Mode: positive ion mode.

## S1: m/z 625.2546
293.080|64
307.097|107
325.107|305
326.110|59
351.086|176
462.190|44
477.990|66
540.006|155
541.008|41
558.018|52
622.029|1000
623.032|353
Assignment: Fragments: 462.190 C27H28NO6+, 351.086 C20H15O6+, 325.107 C19H17O5+, 307.097 C19H15O4+, 293.080 C18H13O4+. Composition C36H37N2O8+; not identified further. Some main peaks are unassigned, so the spectrum may be mixed. Observed at 4.7 min.

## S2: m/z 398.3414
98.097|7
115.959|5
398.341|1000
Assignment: Tentative composition C27H44NO+. Another ion of the same compound would help confirm this. Estimated probability 0.59. Observed at 4.8 min.

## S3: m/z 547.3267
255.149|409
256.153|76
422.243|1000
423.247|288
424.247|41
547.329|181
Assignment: Peaks explained: 422.243 C25H32N3O3+, 255.149 C16H19N2O+. C32H43N4O4+; most likely C32H42N4O4 as [M+H]+. No structure assigned. Class: Tetrapyrroles and derivatives. Estimated probability 0.80. Observed at 5.0 min.

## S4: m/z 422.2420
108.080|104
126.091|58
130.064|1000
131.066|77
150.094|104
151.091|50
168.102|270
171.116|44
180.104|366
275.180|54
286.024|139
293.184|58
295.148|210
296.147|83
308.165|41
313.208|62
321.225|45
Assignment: Peaks explained: 295.148 C23H19+, 168.102 C9H14NO2+, 130.064 C9H8N+. C25H32N3O3+; most likely C25H31N3O3 as [M+H]+. No structure assigned. Estimated probability 0.86. Observed at 5.1 min.

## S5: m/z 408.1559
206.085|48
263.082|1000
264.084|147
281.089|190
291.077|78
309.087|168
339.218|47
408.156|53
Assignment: C22H22N3O5+; most likely C22H21N3O5 as [M+H]+. No structure assigned. A better scan would help confirm this. Estimated probability 0.80. Observed at 5.1 min.
Possible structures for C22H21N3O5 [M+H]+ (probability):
CC(C)C(NC(=O)c1cc2c([nH]c3ccccc32)c(-c2ccc(CO)o2)n1)C(=O)O (in silico), p=0.15
none of these, p=0.85

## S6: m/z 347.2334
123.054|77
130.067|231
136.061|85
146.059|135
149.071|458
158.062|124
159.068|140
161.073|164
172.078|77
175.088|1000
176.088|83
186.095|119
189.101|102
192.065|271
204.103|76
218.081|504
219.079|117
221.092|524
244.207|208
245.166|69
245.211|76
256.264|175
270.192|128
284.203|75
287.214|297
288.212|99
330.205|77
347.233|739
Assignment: Composition C20H31N2O3+; not identified further. A better scan would help confirm this. Observed at 5.1 min.

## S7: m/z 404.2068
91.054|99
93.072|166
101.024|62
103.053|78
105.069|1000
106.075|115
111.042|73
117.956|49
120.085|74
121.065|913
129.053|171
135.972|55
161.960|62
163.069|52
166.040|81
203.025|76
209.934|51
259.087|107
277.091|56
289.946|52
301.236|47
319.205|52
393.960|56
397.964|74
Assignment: Tentative composition C22H30NO6+. Another ion of the same compound would help confirm this. Estimated probability 0.82. Observed at 5.4 min.

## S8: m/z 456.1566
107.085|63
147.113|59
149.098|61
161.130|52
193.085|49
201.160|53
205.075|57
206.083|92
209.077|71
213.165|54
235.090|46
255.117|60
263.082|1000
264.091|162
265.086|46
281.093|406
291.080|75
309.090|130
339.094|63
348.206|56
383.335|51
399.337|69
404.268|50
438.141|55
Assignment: Composition C26H22N3O5+; not identified further. A better scan would help confirm this. Observed at 5.5 min.

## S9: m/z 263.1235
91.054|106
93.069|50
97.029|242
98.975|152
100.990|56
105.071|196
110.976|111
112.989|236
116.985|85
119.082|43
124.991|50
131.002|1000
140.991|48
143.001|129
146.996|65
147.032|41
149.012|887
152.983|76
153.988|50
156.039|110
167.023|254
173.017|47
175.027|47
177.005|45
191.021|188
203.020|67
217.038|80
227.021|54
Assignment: Low-mass fragments fit 97.029 C5H5O2+, 91.054 C7H7+. Formula: undetermined. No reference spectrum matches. Observed at 5.8 min.

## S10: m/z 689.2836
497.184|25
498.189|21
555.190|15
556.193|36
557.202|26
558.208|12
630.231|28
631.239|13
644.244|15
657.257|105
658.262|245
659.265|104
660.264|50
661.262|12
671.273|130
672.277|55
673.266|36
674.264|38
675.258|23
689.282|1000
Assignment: Mass differences fit CH4O to 657.257. Formula candidates: C39H42N2NaO8+, score 0.45. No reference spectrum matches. Observed at 5.8 min.

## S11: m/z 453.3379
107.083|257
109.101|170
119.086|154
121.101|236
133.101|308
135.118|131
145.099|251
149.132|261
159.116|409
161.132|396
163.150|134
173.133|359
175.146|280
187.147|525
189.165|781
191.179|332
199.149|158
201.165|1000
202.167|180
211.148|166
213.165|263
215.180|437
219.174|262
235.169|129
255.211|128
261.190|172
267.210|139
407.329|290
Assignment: Main product ions: 187.147 C14H19+, 159.116 C12H15+. Composition C30H45O3+; not identified further. Observed at 5.9 min.

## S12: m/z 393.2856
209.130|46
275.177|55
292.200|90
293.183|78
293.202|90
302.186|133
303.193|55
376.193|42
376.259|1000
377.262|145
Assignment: Mass differences fit NH3 to 376.259. Tentatively CC(C)(C)C(=O)Nc1cc(NC(=O)C(C)(C)C)cc(NC(=O)C(C)(C)C)c1 or a related isomer (C21H33N3O3, [M+NH4]+). Class: Benzene and substituted derivatives. Estimated probability 0.52. Observed at 5.9 min.
Possible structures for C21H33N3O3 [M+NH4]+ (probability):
CC(C)(C)C(=O)Nc1cc(NC(=O)C(C)(C)C)cc(NC(=O)C(C)(C)C)c1, p=0.38
N-[3,5-bis(2-methylbutanoylamino)phenyl]-2-methylbutanamide, CCC(C)C(=O)Nc1cc(NC(=O)C(C)CC)cc(NC(=O)C(C)CC)c1, p=0.05
none of these, p=0.57

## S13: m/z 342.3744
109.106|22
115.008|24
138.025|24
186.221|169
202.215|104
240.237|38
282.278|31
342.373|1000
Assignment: C22H48NO+; most likely C22H48NO as [M]+. No structure assigned. A better scan would help confirm this. Estimated probability 0.87. Observed at 6.0 min.
Possible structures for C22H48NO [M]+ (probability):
CCCCCCCCCC[N+](C)(C)CCCCCCCCCCO (in silico), p=0.16
decyl-(2-hydroxydecyl)-dimethylazanium, CCCCCCCCCC[N+](C)(C)CC(O)CCCCCCCC, p=0.05
none of these, p=0.79

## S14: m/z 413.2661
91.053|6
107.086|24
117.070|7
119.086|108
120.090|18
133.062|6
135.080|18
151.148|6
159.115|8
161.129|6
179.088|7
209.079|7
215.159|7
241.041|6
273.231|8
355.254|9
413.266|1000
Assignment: Fragment formulas: 151.148 C11H19+, 135.080 C9H11O+, 133.062 C7H10NaO+, 119.086 C9H11+, 117.070 C9H9+. Tentatively 7alpha-hydroxy-3-oxo-5beta-cholan-24-oate, CC(CCC(=O)O)C1CCC2C3C(O)CC4CC(=O)CCC4(C)C3CCC12C or a related isomer (C24H38O4, [M+Na]+). Estimated probability 0.53. Observed at 6.1 min.
Possible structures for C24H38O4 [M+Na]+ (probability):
7alpha-hydroxy-3-oxo-5beta-cholan-24-oate, CC(CCC(=O)O)C1CCC2C3C(O)CC4CC(=O)CCC4(C)C3CCC12C, p=0.25
CC(CCC(=O)O)C1CCC2C3CC(=O)C4CC(O)CCC4(C)C3CCC12C, p=0.17
Apocholic acid, CC(CCC(=O)O)C1CCC2=C3CCC4CC(O)CCC4(C)C3CC(O)C21C, p=0.13
3beta-Hydroxy-11-oxo-5beta-cholan-24-oic Acid, CC(CCC(=O)O)C1CCC2C3CCC4CC(O)CCC4(C)C3C(=O)CC12C, p=0.07
none of these, p=0.38

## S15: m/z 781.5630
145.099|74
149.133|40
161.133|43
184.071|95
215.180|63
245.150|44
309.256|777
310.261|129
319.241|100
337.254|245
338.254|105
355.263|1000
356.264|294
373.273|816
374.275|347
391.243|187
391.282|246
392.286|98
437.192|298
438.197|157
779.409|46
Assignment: Composition C48H77O8+; not identified further. A better scan would help confirm this. Estimated probability 0.98. Observed at 6.2 min.

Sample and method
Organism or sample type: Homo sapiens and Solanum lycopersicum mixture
Acquired on: maXis
Study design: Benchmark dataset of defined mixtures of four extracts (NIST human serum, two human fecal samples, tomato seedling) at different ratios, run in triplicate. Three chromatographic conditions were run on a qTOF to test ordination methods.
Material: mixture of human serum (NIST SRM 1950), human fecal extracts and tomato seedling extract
Serum percent: 0
Extract: 70/30 methanol/water, SPE Oasis HLB
Data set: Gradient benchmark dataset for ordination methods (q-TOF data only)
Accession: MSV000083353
